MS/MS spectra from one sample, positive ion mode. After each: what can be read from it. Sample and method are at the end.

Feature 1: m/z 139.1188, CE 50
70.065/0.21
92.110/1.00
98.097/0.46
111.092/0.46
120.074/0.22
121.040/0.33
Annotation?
Formula: undetermined. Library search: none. The spectrum may be mixed. It comes off at 425 s.

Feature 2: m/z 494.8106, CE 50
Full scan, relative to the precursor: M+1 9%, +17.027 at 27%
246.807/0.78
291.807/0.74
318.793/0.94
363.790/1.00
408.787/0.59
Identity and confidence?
Reads as inorganic or metal-containing ion. It comes off at 426 s.

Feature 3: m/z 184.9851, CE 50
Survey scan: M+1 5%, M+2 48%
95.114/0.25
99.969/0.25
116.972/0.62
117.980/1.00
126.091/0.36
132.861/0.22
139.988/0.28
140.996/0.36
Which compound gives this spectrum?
Reads as inorganic or metal-containing ion. It comes off at 426 s.

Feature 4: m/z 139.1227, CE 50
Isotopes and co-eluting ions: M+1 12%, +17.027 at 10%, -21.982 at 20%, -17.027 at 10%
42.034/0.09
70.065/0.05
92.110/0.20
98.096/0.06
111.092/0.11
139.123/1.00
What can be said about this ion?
Tentative composition C8H15N2+. It comes off at 427 s.
Peak assignments: 42.034: C2H4N+ (C6H11N lost) | 70.065: C4H8N+ (C4H7N lost) | 98.096: C6H12N+ (C2H3N lost) | 111.092: C6H11N2+ (C2H4 lost) | 139.123: C8H15N2+ (precursor)

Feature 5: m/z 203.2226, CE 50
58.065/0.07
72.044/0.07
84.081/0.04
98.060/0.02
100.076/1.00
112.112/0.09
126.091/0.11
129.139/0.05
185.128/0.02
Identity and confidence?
Tentative composition C10H27N4+. The spectrum may be mixed. It comes off at 427 s.

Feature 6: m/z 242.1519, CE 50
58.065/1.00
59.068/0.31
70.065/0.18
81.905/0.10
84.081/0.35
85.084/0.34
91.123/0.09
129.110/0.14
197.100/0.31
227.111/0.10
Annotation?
By mass alone: 84.081 C5H10N+, 70.065 C4H8N+, 58.065 C3H8N+. Often a marker: 84.081 (lysine or pipecolate immonium), 70.065 (proline immonium); isomers are possible. Formula: undetermined. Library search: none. The spectrum may be mixed. It comes off at 427 s.

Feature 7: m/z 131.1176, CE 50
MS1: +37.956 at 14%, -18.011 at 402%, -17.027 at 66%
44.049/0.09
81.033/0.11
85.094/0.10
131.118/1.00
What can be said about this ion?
Tentative composition C6H15N2O+. It comes off at 428 s.

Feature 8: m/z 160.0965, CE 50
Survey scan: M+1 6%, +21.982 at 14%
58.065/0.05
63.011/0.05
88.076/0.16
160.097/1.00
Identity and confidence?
Ion C7H14NO3+, likely [M+H]+ of C7H13NO3; structure open. It comes off at 428 s.
Candidates, with the chance of each: 4-hydroxy-1,1-dimethyl-3-pyrrolidin-1-iumcarboxylic acid, C[N+]1(C)CC(O)C(C(=O)O)C1 as [M]+: 0.08 | ethyl morpholine-4-carboxylate, CCOC(=O)N1CCOCC1 as [M+H]+: 0.04 | something else: 0.88
Peak assignments: 58.065: C3H8N+ | 63.011: C4HN+• | 88.076: C4H10NO+ (C3H4O2 lost) | 160.097: C7H14NO3+ (precursor)

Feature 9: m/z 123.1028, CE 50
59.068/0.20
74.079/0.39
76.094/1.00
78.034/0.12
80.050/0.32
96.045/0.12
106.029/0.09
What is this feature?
By mass alone: 80.050 C5H6N+. Formula: undetermined. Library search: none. The spectrum may be mixed. It comes off at 428 s.

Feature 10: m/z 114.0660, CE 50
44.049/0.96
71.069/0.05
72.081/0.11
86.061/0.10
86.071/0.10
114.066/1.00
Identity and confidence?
Likely Creatinine, CN1CC(=O)NC1=N (C4H7N3O, [M+H]+). It comes off at 429 s.
Candidates for C4H7N3O [M+H]+, with the chance of each: Creatinine, CN1CC(=O)NC1=N: 0.87 | something else: 0.13
Peak assignments: 44.049: C2H6N+ (C2H2N2O lost) | 86.071: C3H8N3+ (CO lost) | 114.066: C4H8N3O+ (precursor)

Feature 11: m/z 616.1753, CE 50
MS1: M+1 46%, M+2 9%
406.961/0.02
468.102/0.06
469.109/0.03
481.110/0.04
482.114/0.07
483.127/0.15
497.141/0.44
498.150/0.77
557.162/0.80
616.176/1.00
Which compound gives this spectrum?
Formula candidates: C19H40NO17P2+, score 0.17. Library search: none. It comes off at 430 s.

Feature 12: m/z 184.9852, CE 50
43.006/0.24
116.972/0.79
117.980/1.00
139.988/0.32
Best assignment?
Reads as inorganic or metal-containing ion. It comes off at 430 s.

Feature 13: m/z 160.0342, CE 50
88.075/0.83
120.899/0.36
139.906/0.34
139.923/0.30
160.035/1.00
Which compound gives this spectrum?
Reads as inorganic or metal-containing ion. The spectrum may be mixed. It comes off at 430 s.

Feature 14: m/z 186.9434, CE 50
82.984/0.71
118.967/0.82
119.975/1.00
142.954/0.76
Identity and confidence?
Reads as inorganic or metal-containing ion. The spectrum may be mixed. It comes off at 430 s.

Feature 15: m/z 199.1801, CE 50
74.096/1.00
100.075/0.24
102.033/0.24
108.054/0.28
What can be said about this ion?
Ion C11H23N2O+, likely [M+H]+ of C11H22N2O; structure open. It comes off at 430 s.
Candidates for C11H22N2O [M+H]+, with the chance of each: 3-cyclohexyl-1,1-diethylurea, CCN(CC)C(=O)NC1CCCCC1: 0.37 | something else: 0.63
Peak assignments: 74.096: C4H12N+ | 100.075: C5H10NO+ (C6H13N lost)

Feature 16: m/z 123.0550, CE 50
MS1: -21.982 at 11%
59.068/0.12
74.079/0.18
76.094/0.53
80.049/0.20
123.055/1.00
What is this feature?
Tentative composition C6H7N2O+. May be an in-source fragment. It comes off at 431 s.

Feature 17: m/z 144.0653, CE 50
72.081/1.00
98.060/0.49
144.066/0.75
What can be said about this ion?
Ion C6H10NO3+, likely [M+H]+ of C6H9NO3; structure open. This scan alone may not settle the call. The spectrum may be mixed. It comes off at 431 s.
Candidates for C6H9NO3 [M+H]+, with the chance of each: Trimethadione, CN1C(=O)OC(C)(C)C1=O: 0.20 | something else: 0.80
Peak assignments: 72.081: C4H10N+ (C2O3 lost) | 98.060: C5H8NO+ (CH2O2 lost) | 144.066: C6H10NO3+ (precursor)

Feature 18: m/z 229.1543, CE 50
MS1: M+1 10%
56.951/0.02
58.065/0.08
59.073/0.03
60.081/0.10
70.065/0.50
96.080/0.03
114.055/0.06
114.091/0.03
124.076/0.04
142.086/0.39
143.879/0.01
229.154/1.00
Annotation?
[M]+ of C11H21N2O3; best candidate, uncertain: Tmap, CC(C(=O)N1CCCC1C(=O)[O-])[N+](C)(C)C. It comes off at 431 s.
Candidates for C11H20N2O3 [M]+, with the chance of each: Tmap, CC(C(=O)N1CCCC1C(=O)[O-])[N+](C)(C)C: 0.70 | something else: 0.30
Peak assignments: 58.065: C3H8N+ | 60.081: C3H10N+ | 70.065: C4H8N+ | 96.080: C6H10N+ | 114.055: C5H8NO2+ | 114.091: C6H12NO+ | 124.076: C7H10NO+ | 142.086: C7H12NO2+ (C4H9NO lost) | 229.154: C11H21N2O3+ (precursor)

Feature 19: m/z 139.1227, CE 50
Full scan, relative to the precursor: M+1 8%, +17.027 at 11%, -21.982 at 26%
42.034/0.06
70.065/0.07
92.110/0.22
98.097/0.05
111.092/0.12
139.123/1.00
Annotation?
Tentative composition C8H15N2+. It comes off at 431 s.
Peak assignments: 42.034: C2H4N+ (C6H11N lost) | 70.065: C4H8N+ (C4H7N lost) | 98.097: C6H12N+ (C2H3N lost) | 111.092: C6H11N2+ (C2H4 lost) | 139.123: C8H15N2+ (precursor)

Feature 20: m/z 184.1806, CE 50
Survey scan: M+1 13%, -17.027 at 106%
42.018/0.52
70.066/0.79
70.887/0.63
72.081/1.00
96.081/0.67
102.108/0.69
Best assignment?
Tentative composition C10H22N3+. It comes off at 431 s.
Candidates for C10H21N3 [M+H]+, with the chance of each: CN(C)CCN(C)C1C=CNCC1 (in silico): 0.12 | something else: 0.88
Peak assignments: 70.066: C4H8N+ | 72.081: C4H10N+ | 96.081: C6H10N+ (C4H12N2 lost)

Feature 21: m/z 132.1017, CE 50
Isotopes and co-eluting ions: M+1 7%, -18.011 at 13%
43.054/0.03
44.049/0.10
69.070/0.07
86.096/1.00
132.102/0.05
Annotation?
Likely Leucine, CC(C)CC(N)C(=O)O or a close isomer (C6H13NO2, [M+H]+). Likely class: Carboxylic acids and derivatives. It comes off at 432 s.
Candidates for C6H13NO2 [M+H]+, with the chance of each: Leucine, CC(C)CC(N)C(=O)O: 0.83 | something else: 0.17
Peak assignments: 44.049: C2H6N+ (C4H8O2 lost) | 69.070: C5H9+ (CH5NO2 lost) | 86.096: C5H12N+ (CH2O2 lost) | 132.102: C6H14NO2+ (precursor)

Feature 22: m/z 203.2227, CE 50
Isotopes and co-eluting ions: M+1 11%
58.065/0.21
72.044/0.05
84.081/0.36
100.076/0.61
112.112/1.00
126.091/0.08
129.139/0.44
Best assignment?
The ion is C10H27N4+. This scan alone may not settle the call. It comes off at 432 s.

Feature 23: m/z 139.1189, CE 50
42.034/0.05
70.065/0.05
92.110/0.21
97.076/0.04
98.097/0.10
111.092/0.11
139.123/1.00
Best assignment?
Formula: undetermined. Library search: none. The spectrum may be mixed. It comes off at 432 s.

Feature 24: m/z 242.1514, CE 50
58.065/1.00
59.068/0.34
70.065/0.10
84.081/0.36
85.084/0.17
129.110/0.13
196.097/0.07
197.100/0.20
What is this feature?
By mass alone: 84.081 C5H10N+, 70.065 C4H8N+, 58.065 C3H8N+. Often a marker: 84.081 (lysine or pipecolate immonium); isomers are possible. Formula: undetermined. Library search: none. The spectrum may be mixed. It comes off at 432 s.

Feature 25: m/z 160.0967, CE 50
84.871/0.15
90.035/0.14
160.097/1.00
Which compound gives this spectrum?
Tentative composition C7H14NO3+. This scan alone may not settle the call. The spectrum may be mixed. It comes off at 433 s.

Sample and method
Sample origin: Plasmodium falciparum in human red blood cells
Instrument: Thermo Orbitrap Exploris 240
Time: 12 h
Dose: 41 µM
Strain: PfD7-GFP
Material: red blood cells
Health: infected
This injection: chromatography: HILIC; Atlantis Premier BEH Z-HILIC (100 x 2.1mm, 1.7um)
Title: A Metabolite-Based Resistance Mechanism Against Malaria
